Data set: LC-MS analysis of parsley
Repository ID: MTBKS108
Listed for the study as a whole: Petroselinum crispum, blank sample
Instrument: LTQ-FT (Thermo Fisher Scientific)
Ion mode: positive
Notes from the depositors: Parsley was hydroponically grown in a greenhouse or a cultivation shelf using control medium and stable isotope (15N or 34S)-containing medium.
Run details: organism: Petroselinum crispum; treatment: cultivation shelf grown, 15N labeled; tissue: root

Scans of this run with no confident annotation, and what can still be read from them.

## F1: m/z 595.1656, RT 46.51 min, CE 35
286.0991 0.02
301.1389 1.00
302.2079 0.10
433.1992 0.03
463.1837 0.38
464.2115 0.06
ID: Best ion formula, uncertain: C27H31O15+. This scan alone may not settle the call. Much of the strong signal is not assigned to this ion.

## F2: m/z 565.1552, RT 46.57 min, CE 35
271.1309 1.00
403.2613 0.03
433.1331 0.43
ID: Best ion formula, uncertain: C26H29O14+. This scan alone may not settle the call.

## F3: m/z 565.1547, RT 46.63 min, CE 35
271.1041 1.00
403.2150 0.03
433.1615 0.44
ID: Best ion formula, uncertain: C26H29O14+. This scan alone may not settle the call.

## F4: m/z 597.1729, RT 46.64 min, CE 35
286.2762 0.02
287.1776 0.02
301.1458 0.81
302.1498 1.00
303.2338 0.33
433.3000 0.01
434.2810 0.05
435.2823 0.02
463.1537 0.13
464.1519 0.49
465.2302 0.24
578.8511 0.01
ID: Best ion formula, uncertain: C27H31O15+. What was isolated is the M+2 isotope of that ion.

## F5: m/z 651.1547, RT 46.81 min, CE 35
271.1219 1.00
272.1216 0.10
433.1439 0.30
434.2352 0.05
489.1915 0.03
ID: Best ion formula, uncertain: C29H31O17+. This scan alone may not settle the call. Much of the strong signal is not assigned to this ion.

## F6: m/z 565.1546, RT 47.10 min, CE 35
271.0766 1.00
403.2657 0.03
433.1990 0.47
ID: Best ion formula, uncertain: C26H29O14+. Estimated probability 0.85.
Chance of each structure for C26H28O14 [M+H]+: CC(=O)OCC1OC(OC2=CC(=O)c3c(O)c(C)c(C)c(O)c3C2=O)C(OC(C)=O)C(OC(C)=O)C1OC(C)=O, p=18%; not listed, p=82%
Annotated peaks: 271.0766: C19H11O2+

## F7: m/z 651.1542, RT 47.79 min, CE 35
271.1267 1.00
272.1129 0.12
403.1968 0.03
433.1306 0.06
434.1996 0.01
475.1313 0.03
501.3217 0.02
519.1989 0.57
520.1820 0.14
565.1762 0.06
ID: Best ion formula, uncertain: C29H31O17+. This scan alone may not settle the call. Much of the strong signal is not assigned to this ion.

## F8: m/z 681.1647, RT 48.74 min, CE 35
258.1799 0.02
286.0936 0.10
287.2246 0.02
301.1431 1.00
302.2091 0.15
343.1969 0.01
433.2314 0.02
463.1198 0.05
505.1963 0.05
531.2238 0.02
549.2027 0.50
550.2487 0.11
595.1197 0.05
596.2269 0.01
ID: Best ion formula, uncertain: C30H33O18+. This scan alone may not settle the call. Estimated probability 0.80.
Chance of each structure for C30H32O18 [M+H]+: Chrysoeriol 7-O-(6''-malonyl-apiosyl-glucoside), COc1cc(-c2cc(=O)c3c(O)cc(OC4OC(COC(=O)CC(=O)O)C(O)C(O)C4OC4OCC(O)(CO)C4O)cc3o2)ccc1O, p=11%; COC(=O)C1OC(OC2C(Oc3cc(O)c4c(=O)cc(-c5ccc(OC)c(O)c5)oc4c3)OC(C(=O)OC)C(O)C2O)C(O)C(O)C1O, p=3%; not listed, p=86%
Annotated peaks: 301.1431: C18H21O4+

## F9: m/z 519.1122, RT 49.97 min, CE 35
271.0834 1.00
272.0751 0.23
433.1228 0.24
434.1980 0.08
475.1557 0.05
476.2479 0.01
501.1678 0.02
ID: Best ion formula, uncertain: C24H23O13+. This scan alone may not settle the call.

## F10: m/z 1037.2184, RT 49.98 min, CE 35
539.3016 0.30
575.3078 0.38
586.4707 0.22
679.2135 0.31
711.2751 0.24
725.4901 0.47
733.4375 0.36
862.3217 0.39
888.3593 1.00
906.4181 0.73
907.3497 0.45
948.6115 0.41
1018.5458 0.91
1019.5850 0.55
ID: Best ion formula, uncertain: C48H45O26+. Much of the strong signal is not assigned to this ion.

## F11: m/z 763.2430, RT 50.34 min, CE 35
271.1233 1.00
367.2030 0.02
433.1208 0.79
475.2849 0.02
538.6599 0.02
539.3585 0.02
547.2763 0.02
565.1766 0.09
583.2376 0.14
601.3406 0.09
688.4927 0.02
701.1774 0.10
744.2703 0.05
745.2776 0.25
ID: Best ion formula, uncertain: C34H44NaO18+. This scan alone may not settle the call. Much of the strong signal is not assigned to this ion.

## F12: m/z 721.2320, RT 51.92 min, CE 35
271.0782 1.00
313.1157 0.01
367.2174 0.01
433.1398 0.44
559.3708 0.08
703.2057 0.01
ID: Best ion formula, uncertain: C34H41O17+. This scan alone may not settle the call. Much of the strong signal is not assigned to this ion.

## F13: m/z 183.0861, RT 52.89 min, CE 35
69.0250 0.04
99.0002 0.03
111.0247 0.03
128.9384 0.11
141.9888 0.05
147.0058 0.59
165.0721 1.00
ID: Best ion formula, uncertain: C6H15O6+.

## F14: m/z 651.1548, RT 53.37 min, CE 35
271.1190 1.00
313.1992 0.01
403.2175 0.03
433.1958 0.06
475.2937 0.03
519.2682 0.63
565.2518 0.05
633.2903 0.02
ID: Composition C29H31O17+; not identified further. This scan alone may not settle the call.

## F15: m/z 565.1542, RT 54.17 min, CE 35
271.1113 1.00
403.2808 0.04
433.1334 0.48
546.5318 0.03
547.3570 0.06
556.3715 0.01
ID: Formula candidates: C26H29O14+, score 0.90. If right, neutral C26H28O14, [M+H]+. Assuming C26H29O14+: main product ions: 433.1334 C18H25O12+, 271.1113 C20H15O+. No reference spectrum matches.
